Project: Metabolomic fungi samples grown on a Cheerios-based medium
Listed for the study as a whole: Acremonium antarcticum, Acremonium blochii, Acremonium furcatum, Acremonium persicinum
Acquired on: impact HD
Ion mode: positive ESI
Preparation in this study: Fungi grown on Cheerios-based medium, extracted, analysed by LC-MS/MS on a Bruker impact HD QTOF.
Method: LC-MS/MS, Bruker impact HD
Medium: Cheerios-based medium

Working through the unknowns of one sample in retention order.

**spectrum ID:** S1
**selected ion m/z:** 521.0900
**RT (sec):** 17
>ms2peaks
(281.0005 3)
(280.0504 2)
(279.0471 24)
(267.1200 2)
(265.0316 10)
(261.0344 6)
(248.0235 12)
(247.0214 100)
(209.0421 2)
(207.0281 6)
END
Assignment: Formula candidates: C19H25N2O11S2+ (score 0.29, explains 92%). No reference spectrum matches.

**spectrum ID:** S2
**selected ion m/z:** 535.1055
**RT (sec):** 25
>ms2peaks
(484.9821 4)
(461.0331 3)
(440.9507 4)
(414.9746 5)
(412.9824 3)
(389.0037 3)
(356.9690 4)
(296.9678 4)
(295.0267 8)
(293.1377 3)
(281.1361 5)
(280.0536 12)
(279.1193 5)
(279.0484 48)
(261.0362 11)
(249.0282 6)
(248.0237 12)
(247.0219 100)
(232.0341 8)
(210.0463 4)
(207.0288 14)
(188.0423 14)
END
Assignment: Best ion formula, uncertain: C22H24NaO14+.

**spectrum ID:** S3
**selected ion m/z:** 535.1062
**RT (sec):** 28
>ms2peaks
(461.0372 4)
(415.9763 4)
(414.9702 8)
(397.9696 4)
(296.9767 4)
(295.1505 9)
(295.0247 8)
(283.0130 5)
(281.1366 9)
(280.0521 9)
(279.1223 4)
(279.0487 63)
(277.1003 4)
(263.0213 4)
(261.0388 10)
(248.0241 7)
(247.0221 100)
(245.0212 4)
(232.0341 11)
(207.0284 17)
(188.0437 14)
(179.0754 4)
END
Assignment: Best ion formula, uncertain: C22H24NaO14+. Estimated probability 0.72.
Peak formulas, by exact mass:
  283.0130: C4H11O14+
  281.1366: C15H21O5+
  279.1223: C15H19O5+
  279.0487: C13H11O7+
  261.0388: C13H9O6+
  247.0221: C12H7O6+
  232.0341: C10H9NaO5+•
  207.0284: C10H7O5+
  188.0437: C9H9NaO3+•

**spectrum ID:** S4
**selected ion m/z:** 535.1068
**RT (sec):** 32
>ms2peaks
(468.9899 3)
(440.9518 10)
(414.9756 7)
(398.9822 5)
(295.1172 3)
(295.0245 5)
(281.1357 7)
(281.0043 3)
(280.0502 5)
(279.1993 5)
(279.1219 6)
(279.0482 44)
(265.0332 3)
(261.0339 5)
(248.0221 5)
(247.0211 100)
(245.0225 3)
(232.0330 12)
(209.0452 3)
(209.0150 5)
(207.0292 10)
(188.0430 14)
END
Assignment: Best ion formula, uncertain: C22H24NaO14+. Estimated probability 0.72.
Peak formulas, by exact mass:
  279.1219: C15H19O5+
  279.0482: C13H11O7+
  247.0211: C10H8NaO6+
  232.0330: C10H9NaO5+•
  207.0292: C10H7O5+
  188.0430: C9H9NaO3+•

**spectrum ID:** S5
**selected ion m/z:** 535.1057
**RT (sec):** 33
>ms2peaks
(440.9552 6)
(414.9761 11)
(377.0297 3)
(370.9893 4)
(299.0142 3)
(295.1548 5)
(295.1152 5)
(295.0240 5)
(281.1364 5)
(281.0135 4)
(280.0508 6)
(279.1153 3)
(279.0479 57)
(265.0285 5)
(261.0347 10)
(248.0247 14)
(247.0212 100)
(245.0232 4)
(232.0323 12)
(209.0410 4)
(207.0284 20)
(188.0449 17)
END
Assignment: Best ion formula, uncertain: C22H24NaO14+. Estimated probability 0.72.
Peak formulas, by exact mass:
  247.0212: C10H8NaO6+
  207.0284: C10H7O5+
  188.0449: C9H9NaO3+•

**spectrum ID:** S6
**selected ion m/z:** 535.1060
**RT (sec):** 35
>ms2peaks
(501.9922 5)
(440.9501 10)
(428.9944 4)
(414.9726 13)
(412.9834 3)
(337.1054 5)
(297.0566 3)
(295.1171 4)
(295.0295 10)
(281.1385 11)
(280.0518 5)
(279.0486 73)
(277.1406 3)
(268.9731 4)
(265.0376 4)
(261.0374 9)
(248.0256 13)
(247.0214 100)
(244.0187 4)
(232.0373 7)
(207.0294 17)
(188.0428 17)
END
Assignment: Best ion formula, uncertain: C22H24NaO14+. Estimated probability 0.72.
Peak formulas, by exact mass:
  337.1054: C20H17O5+
  295.1171: C15H19O6+
  295.0295: C9H11O11+
  281.1385: C15H21O5+
  279.0486: C13H11O7+
  247.0214: C10H8NaO6+

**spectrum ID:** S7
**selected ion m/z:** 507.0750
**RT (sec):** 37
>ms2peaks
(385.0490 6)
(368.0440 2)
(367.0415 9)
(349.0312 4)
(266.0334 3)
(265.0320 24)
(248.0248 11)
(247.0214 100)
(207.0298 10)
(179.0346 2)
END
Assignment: No formula scored well. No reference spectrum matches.

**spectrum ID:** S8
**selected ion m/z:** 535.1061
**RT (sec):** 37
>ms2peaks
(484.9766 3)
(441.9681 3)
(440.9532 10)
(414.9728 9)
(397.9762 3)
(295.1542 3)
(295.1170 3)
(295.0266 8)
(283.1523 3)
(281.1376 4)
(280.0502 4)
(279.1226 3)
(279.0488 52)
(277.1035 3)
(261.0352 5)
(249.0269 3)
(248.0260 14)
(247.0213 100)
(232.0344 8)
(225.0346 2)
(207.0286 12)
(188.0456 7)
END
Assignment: Best ion formula, uncertain: C22H24NaO14+. Estimated probability 0.72.
Peak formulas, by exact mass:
  295.0266: C7H12NaO11+
  281.1376: C15H21O5+
  279.0488: C13H11O7+
  247.0213: C10H8NaO6+
  207.0286: C10H7O5+

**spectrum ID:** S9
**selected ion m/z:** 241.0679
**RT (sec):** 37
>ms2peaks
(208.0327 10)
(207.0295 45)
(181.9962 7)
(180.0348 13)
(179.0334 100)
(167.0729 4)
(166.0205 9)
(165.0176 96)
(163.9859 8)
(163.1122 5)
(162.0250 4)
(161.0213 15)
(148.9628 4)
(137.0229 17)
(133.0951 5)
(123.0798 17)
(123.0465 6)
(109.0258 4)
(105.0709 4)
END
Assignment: Best ion formula, uncertain: C9H14NaO6+.

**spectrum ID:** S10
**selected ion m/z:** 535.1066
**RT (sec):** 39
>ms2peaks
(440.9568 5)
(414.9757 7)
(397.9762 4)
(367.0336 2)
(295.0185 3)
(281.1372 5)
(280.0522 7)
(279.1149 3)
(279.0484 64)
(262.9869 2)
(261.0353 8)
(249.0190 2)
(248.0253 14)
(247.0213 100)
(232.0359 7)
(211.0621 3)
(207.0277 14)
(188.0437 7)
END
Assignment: Best ion formula, uncertain: C22H24NaO14+. Estimated probability 0.72.
Peak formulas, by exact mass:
  281.1372: C15H21O5+
  279.0484: C13H11O7+
  261.0353: C11H10NaO6+
  247.0213: C10H8NaO6+
  207.0277: C10H7O5+

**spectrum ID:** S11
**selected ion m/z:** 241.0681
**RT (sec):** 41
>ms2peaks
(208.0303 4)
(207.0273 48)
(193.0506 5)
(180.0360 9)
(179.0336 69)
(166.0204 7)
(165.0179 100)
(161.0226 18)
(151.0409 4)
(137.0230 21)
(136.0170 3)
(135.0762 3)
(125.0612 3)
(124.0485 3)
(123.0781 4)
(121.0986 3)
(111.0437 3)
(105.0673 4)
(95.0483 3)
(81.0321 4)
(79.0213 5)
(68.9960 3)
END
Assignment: Best ion formula, uncertain: C9H14NaO6+.

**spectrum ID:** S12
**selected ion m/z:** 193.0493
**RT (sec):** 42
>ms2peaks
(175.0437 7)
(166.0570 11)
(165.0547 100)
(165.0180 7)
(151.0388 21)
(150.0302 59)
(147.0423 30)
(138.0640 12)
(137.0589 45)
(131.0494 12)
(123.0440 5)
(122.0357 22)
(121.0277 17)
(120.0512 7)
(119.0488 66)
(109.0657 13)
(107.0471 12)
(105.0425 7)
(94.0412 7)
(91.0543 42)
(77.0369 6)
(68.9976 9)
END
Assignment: Ion C10H9O4+, likely [M+H]+ of C10H8O4; structure open. Estimated probability 0.71.
Peak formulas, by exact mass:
  165.0547: C9H9O3+
  165.0180: C8H5O4+
  151.0388: C8H7O3+
  150.0302: C8H6O3+•
  137.0589: C8H9O2+
  131.0494: C9H7O+
  123.0440: C7H7O2+
  122.0357: C7H6O2+•
  121.0277: C7H5O2+
  119.0488: C8H7O+
  91.0543: C7H7+
  68.9976: C3HO2+

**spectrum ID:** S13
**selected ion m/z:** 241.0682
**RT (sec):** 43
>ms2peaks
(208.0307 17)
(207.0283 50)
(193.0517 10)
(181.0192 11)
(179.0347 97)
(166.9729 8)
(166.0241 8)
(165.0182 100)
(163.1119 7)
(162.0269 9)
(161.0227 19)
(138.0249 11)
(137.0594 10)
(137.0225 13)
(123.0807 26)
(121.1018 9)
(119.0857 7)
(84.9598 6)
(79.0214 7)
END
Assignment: Best ion formula, uncertain: C9H14NaO6+.

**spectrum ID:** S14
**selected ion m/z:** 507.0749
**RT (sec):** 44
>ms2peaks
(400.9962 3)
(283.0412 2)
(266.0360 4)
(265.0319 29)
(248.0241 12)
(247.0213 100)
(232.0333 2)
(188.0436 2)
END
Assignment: No formula scored well. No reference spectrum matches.

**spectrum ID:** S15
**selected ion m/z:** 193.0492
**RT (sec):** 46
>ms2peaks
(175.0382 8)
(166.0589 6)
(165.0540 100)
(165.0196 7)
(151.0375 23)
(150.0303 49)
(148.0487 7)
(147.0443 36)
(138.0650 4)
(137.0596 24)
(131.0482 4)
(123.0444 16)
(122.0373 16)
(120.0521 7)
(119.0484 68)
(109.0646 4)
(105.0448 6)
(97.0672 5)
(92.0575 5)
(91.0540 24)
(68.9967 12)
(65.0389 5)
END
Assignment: Ion C10H9O4+, likely [M+H]+ of C10H8O4; structure open. Estimated probability 0.72.
Peak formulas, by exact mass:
  175.0382: C10H7O3+
  165.0540: C9H9O3+
  150.0303: C8H6O3+•
  147.0443: C9H7O2+
  137.0596: C8H9O2+
  131.0482: C9H7O+
  123.0444: C7H7O2+
  119.0484: C8H7O+
  109.0646: C7H9O+
  91.0540: C7H7+
  68.9967: C3HO2+
  65.0389: C5H5+

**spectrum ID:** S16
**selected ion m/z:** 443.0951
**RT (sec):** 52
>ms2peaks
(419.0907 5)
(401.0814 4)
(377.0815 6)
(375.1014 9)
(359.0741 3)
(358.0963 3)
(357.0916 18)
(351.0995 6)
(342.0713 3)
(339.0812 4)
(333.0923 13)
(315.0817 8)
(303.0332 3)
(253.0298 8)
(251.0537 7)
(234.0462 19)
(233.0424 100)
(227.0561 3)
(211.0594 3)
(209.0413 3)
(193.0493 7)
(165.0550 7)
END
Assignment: Composition C20H20NaO10+; not identified further.

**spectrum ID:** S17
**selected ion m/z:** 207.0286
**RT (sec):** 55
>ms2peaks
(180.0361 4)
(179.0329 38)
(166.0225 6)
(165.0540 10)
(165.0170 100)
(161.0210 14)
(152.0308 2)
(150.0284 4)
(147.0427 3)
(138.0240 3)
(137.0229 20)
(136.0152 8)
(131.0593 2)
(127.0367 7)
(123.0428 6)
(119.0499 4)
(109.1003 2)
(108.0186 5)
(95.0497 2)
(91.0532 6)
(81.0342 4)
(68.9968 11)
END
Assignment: Best ion formula, uncertain: C10H7O5+. The call may need more than this one scan. Estimated probability 0.83.
Structure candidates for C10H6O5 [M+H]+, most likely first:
  2,5,7-Trihydroxy-1,4-naphthoquinone, O=C1C(O)=CC(=O)c2c(O)cc(O)cc21 0.11
  5,8-dihydroxynaphthalene-1,2,4-trione, O=C1CC(=O)c2c(O)ccc(O)c2C1=O 0.10
  4,6,8-trihydroxynaphthalene-1,2-dione, O=C1C=C(O)c2cc(O)cc(O)c2C1=O 0.07
  none of these 0.72
Peak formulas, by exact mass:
  179.0329: C9H7O4+
  165.0170: C8H5O4+
  137.0229: C7H5O3+
  123.0428: C7H7O2+
  91.0532: C7H7+
  68.9968: C3HO2+

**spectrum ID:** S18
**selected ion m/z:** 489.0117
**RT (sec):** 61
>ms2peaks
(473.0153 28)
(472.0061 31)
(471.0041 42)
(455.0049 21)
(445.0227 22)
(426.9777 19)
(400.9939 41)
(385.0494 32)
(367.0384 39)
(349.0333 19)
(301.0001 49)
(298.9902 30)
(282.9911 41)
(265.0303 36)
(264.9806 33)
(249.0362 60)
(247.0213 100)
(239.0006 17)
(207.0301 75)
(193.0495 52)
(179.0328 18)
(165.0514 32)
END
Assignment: Reads as metal adduct ion. Estimated probability 0.60.

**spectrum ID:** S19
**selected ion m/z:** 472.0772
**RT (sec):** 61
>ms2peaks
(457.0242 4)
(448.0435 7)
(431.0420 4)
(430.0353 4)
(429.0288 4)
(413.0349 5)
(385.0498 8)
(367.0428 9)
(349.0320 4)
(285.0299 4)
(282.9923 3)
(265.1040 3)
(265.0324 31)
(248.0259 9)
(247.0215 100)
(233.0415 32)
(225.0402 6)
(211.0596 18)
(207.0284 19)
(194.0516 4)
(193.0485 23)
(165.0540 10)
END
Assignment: No formula scored well. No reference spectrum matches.

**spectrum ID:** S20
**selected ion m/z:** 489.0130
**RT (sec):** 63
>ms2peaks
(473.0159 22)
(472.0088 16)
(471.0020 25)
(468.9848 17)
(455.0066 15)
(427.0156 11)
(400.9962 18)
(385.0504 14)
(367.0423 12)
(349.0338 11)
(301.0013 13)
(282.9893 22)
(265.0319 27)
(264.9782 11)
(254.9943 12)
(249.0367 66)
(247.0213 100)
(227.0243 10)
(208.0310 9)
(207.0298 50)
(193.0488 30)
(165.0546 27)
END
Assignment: Reads as metal adduct ion. Estimated probability 0.60.

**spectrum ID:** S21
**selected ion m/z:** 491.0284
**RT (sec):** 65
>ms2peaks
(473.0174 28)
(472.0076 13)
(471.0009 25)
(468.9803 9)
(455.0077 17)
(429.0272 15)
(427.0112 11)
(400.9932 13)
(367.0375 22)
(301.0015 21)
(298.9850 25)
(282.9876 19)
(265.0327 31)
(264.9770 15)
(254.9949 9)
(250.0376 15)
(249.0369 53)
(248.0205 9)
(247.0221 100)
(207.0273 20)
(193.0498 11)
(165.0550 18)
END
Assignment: Neutral losses: H2O to 473.0174, CH2O2 + H2O to 427.0112. No formula scored well. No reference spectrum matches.

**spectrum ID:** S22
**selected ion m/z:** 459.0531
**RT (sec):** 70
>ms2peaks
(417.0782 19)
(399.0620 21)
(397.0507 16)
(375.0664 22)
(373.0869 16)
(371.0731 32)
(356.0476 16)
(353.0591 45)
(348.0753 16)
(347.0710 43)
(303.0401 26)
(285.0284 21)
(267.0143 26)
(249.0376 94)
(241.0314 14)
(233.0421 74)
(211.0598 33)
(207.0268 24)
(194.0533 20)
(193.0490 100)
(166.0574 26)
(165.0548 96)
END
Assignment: Formula candidates: C14H21N4NaO6PS2+ (score 0.11, explains 93%). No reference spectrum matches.
